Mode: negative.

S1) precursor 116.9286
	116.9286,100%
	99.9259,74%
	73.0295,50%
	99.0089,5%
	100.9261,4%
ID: Formula: undetermined. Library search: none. The spectrum may be mixed. RT = 2.6 min CE 57.

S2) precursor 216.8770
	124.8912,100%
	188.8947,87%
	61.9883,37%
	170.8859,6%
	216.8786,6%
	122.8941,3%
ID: Reads as inorganic or metal-containing ion. (p = 0.80). RT = 2.6 min CE 57.

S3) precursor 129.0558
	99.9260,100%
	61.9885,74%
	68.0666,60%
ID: The ion is C6H9O3-. A better scan would help confirm this. Some main peaks are unassigned, so the spectrum may be mixed. RT = 2.6 min CE 57.

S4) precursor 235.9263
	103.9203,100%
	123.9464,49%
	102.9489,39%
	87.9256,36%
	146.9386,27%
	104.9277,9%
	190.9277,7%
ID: Reads as inorganic or metal-containing ion. (p = 0.80). RT = 2.6 min CE 57.

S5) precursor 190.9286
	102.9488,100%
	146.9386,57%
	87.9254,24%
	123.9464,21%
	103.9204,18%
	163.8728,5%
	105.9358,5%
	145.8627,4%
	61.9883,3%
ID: Reads as inorganic or metal-containing ion. (p = 0.80). RT = 2.6 min CE 57.

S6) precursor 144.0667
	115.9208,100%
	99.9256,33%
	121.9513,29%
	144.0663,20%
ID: The ion is C6H10NO3-. A better scan would help confirm this. Some main peaks are unassigned, so the spectrum may be mixed. RT = 2.6 min CE 57.

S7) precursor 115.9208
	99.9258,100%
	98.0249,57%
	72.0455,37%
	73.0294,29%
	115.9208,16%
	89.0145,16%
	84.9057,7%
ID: Formula: undetermined. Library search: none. The spectrum may be mixed. RT = 2.6 min CE 57.

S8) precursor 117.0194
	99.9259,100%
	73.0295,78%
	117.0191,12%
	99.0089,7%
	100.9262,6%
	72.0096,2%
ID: [M-H]- of C4H6O4, probably Succinic acid, O=C(O)CCC(=O)O. RT = 2.6 min CE 57.

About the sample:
Study organism: Eggerthella lenta
Mass spectrometer: Thermo Q Exactive HF hybrid Orbitrap
Run details: time point: TP4; sample: HR_2243_TP4i_2; arg group: HR; chromatography: HILIC; ACQUITY UPLC BEH Amide (150 x 2.1mm,1.7um); strain: 2243
Title: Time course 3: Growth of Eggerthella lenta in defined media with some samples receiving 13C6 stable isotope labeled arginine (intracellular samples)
